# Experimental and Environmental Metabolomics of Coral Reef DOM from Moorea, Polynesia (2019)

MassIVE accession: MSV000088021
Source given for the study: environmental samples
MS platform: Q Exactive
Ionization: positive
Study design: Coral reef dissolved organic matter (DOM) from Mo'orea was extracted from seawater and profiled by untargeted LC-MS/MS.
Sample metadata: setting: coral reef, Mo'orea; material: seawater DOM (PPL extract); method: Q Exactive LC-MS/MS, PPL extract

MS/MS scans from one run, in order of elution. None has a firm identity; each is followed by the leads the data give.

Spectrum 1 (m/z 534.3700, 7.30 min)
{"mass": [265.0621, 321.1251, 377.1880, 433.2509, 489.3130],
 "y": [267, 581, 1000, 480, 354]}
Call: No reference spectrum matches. Candidate ion formulas, none certain: C31H53NO4P+ (score 0.26, explains 91%). Neutral losses: C2H7N to 489.3130.

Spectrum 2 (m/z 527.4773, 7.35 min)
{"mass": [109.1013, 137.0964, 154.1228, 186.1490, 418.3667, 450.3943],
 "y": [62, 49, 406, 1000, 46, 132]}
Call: Best ion formula, uncertain: C31H63N2O4+. Estimated probability 0.51.
Peak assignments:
- 109.1013 C8H13+
- 137.0964 C9H13O+
- 154.1228 C9H16NO+
- 186.1490 C10H20NO2+
- 450.3943 C28H52NO3+ (loss of C3H11NO)

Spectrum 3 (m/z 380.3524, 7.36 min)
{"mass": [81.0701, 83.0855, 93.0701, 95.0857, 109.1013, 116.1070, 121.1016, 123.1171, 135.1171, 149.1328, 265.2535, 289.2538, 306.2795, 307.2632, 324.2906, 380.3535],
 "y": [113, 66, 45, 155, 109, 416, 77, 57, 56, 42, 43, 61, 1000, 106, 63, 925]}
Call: Best ion formula, uncertain: C24H46NO2+. Estimated probability 0.71.
Peak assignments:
- 81.0701 C6H9+
- 83.0855 C6H11+
- 93.0701 C7H9+
- 95.0857 C7H11+
- 109.1013 C8H13+
- 116.1070 C6H14NO+
- 121.1016 C9H13+
- 123.1171 C9H15+
- 135.1171 C10H15+
- 149.1328 C11H17+
- 265.2535 C18H33O+ (loss of C6H13NO)
- 306.2795 C20H36NO+ (loss of C4H10O)
- 307.2632 C20H35O2+ (loss of C4H11N)
- 324.2906 C20H38NO2+ (loss of C4H8)
- 380.3535 C24H46NO2+ (precursor)

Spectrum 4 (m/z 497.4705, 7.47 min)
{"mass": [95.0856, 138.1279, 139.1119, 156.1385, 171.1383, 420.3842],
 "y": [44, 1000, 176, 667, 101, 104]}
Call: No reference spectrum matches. No formula scored well. Small ions: 171.1383 C10H19O2+, 156.1385 C9H18NO+, 139.1119 C9H15O+, 138.1279 C9H16N+.

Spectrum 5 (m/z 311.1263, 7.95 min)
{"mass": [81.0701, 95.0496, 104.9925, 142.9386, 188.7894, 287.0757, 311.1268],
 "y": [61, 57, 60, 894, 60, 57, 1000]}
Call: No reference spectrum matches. No formula scored well. Small ions: 95.0496 C6H7O+, 81.0701 C6H9+.

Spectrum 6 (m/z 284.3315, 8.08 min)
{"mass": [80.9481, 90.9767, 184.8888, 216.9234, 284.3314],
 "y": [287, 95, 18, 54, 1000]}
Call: Likely inorganic or metal-containing ion. Estimated probability 0.80.

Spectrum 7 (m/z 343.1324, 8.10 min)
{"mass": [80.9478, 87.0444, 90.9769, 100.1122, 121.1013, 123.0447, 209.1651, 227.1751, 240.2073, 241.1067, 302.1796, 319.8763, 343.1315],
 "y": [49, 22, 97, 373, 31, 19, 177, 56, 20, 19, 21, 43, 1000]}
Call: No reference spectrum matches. Candidate ion formulas, none certain: C15H23N2O5S+ (score 0.59, explains 65%). The first would be C15H22N2O5S as [M+H]+. Assuming C15H23N2O5S+: main product ions: 241.1067 C12H17O5+, 227.1751 C12H23N2O2+, 209.1651 C12H21N2O+, 123.0447 C7H7O2+, 121.1013 C9H13+, 100.1122 C6H14N+, 87.0444 C4H7O2+.

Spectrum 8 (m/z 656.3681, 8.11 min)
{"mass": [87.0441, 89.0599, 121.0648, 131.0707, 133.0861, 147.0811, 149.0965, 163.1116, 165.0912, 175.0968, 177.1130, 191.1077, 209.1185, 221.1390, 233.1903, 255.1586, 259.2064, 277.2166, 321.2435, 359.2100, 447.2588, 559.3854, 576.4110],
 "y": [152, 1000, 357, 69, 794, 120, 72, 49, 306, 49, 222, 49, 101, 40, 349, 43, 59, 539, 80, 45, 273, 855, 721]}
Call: Best ion formula, uncertain: C30H58NO12S+. Estimated probability 0.88.
Peak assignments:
- 87.0441 C4H7O2+
- 89.0599 C4H9O2+
- 121.0648 C8H9O+
- 131.0707 C6H11O3+
- 133.0861 C6H13O3+
- 147.0811 C10H11O+
- 149.0965 C10H13O+
- 163.1116 C11H15O+
- 165.0912 C10H13O2+
- 175.0968 C8H15O4+
- 177.1130 C8H17O4+
- 191.1077 C12H15O2+
- 221.1390 C10H21O5+
- 233.1903 C16H25O+
- 255.1586 C14H23O4+
- 259.2064 C18H27O+
- 277.2166 C18H29O2+
- 321.2435 C20H33O3+
- 447.2588 C22H39O9+
- 559.3854 C30H55O9+ (loss of H3NO3S)
- 576.4110 C30H58NO9+ (loss of SO3)
